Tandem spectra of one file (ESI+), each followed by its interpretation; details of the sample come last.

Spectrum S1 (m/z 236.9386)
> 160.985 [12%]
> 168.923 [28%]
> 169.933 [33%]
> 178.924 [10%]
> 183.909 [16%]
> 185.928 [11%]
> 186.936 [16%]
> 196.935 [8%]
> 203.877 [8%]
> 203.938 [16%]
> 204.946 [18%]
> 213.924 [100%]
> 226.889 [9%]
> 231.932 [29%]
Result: Likely inorganic or metal-containing ion. Observed at 10.6 min.

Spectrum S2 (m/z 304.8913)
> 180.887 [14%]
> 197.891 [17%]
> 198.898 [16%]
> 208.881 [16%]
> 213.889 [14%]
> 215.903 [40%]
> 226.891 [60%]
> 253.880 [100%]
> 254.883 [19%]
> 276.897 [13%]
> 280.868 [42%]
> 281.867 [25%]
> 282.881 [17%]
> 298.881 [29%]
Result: Likely inorganic or metal-containing ion. Observed at 10.7 min.

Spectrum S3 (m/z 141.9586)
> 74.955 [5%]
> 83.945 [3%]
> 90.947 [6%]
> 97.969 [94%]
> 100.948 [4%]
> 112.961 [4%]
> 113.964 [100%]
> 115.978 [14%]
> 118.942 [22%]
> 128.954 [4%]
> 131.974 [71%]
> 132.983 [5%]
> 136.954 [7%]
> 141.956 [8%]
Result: Likely inorganic or metal-containing ion. Observed at 10.7 min.

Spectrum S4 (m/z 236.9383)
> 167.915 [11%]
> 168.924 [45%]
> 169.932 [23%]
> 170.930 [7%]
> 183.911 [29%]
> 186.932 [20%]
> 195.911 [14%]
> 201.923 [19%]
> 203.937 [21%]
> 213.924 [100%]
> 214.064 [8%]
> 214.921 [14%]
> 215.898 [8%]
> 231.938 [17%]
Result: Likely inorganic or metal-containing ion. Observed at 10.7 min.

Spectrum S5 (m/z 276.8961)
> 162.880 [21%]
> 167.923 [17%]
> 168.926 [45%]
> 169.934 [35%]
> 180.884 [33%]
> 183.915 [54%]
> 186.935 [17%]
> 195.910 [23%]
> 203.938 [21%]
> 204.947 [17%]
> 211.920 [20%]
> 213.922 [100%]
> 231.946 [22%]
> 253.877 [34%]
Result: Likely inorganic or metal-containing ion. Observed at 10.7 min.

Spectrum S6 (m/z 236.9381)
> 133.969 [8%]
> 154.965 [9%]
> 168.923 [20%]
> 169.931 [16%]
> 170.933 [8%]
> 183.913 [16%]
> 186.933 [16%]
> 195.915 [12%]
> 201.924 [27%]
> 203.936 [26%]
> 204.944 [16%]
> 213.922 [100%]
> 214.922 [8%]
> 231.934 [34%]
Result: Likely inorganic or metal-containing ion. This scan alone may not settle the call. Observed at 10.7 min.

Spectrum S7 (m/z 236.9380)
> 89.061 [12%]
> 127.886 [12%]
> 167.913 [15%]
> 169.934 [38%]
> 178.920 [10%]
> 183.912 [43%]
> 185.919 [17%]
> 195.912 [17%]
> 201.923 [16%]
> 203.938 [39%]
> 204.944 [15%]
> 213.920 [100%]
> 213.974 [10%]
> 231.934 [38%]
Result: Likely inorganic or metal-containing ion. Observed at 10.7 min.

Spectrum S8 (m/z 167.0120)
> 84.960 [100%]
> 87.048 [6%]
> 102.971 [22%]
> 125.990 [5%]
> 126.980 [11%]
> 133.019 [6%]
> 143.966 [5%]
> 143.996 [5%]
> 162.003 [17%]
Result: Likely inorganic or metal-containing ion. Observed at 10.7 min.

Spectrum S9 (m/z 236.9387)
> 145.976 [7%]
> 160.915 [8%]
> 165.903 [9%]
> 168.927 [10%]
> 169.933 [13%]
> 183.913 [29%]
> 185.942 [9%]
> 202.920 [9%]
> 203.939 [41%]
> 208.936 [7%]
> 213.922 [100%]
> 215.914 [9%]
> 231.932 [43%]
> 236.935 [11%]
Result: Likely inorganic or metal-containing ion. Observed at 10.7 min.

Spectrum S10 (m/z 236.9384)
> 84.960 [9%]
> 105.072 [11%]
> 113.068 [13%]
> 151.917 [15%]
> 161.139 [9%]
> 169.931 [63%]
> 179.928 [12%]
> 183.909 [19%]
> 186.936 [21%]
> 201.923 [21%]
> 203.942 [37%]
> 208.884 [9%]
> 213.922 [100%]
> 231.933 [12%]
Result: Likely inorganic or metal-containing ion. Observed at 10.7 min.

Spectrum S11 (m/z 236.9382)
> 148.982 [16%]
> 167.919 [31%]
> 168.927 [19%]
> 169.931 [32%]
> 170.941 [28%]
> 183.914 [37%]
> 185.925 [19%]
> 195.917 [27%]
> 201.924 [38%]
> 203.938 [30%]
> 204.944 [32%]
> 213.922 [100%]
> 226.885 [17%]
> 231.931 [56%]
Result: Likely inorganic or metal-containing ion. Observed at 10.8 min.

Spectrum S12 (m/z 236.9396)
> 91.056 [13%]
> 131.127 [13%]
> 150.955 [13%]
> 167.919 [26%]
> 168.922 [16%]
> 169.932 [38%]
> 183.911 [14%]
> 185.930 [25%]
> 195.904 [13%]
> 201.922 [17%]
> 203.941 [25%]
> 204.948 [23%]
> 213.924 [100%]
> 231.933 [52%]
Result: Likely inorganic or metal-containing ion. Observed at 10.8 min.

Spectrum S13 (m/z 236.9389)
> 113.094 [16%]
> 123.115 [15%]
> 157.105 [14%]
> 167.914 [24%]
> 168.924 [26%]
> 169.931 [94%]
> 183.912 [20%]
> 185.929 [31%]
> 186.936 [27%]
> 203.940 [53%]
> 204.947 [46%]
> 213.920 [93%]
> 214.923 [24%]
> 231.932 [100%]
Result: Likely inorganic or metal-containing ion. Observed at 10.8 min.

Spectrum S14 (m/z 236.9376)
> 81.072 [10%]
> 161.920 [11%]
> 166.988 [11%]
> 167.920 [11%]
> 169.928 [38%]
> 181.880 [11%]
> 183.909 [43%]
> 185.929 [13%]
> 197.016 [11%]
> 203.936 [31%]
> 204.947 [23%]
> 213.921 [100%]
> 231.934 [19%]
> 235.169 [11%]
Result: Likely inorganic or metal-containing ion. Observed at 10.8 min.

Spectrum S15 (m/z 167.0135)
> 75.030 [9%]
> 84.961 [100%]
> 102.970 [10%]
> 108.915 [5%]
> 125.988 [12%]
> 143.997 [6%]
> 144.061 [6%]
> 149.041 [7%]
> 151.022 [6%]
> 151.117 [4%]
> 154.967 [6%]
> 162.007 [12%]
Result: Likely inorganic or metal-containing ion. Observed at 10.8 min.

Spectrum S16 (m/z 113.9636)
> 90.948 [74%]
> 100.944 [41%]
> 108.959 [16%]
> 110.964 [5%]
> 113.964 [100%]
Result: Likely iron adduct ion: FeC2H4NO+. Observed at 10.9 min.

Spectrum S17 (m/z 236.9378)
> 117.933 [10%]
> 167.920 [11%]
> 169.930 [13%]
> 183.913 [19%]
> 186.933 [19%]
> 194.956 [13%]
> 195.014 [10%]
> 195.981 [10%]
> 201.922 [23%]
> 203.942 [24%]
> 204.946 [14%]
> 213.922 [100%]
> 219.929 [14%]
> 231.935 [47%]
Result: Likely inorganic or metal-containing ion. Observed at 10.9 min.

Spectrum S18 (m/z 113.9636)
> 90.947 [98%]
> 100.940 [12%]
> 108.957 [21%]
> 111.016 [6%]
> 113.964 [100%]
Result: Likely iron adduct ion: FeC2H4NO+. Observed at 10.9 min.

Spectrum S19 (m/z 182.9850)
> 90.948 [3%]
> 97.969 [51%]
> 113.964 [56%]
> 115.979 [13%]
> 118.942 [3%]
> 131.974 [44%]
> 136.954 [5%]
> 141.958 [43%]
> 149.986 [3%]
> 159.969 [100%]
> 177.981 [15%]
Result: Likely inorganic or metal-containing ion. Observed at 10.9 min.

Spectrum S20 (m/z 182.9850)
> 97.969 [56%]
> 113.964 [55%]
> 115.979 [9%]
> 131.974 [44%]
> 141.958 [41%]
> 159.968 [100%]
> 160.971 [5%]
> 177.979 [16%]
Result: Likely inorganic or metal-containing ion. Observed at 10.9 min.

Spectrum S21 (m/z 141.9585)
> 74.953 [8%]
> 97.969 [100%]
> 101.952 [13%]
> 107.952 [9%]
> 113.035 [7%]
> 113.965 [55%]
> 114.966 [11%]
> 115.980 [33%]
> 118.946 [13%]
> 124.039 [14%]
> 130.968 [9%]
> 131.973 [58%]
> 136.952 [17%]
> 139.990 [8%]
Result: Likely inorganic or metal-containing ion. Observed at 10.9 min.

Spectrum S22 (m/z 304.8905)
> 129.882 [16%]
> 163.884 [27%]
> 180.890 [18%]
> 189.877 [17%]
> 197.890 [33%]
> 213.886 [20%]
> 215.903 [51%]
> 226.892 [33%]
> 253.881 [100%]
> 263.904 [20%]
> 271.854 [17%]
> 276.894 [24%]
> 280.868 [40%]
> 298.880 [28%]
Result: Likely inorganic or metal-containing ion. Observed at 10.9 min.

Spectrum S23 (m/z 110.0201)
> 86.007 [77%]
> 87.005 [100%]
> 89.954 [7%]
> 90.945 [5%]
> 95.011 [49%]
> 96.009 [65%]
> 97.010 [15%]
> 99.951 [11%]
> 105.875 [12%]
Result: Likely magnesium adduct ion: MgC2H4N3O+. This scan alone may not settle the call. Observed at 10.9 min.

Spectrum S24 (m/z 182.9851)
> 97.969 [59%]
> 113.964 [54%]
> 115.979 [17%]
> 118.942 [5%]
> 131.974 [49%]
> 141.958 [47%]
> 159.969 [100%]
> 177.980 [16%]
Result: Likely inorganic or metal-containing ion. Observed at 10.9 min.

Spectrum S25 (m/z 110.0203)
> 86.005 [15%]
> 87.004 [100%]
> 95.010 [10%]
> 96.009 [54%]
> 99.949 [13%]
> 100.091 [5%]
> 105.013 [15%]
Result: Likely magnesium adduct ion: MgC2H4N3O+. This scan alone may not settle the call. Observed at 10.9 min.

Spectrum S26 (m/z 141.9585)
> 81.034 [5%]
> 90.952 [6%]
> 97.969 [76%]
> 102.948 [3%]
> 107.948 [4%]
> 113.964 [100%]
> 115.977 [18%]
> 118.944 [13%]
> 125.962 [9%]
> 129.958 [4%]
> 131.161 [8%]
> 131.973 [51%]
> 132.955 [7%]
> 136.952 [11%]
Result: Likely inorganic or metal-containing ion. Observed at 10.9 min.

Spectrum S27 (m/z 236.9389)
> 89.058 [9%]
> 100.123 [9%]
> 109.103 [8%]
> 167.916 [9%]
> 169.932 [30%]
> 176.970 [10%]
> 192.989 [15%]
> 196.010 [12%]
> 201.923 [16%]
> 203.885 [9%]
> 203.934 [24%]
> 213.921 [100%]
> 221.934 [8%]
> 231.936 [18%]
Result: Likely inorganic or metal-containing ion. Observed at 10.9 min.

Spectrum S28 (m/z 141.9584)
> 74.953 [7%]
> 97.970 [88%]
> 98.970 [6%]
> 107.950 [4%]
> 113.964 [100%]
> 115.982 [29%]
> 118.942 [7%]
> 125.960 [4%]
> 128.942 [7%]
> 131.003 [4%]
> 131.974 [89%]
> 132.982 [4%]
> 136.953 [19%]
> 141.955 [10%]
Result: Likely inorganic or metal-containing ion. Observed at 10.9 min.

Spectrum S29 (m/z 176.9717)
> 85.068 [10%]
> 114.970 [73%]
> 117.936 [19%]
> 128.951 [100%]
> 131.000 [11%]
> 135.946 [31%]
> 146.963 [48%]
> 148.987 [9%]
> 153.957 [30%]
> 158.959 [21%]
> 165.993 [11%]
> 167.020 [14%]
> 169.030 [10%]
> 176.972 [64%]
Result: Likely inorganic or metal-containing ion. Observed at 10.9 min.

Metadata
Organism: Homo sapiens
MS platform: maXis
Sample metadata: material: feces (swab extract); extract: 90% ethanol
Project: AMG 500 09202016
Tags: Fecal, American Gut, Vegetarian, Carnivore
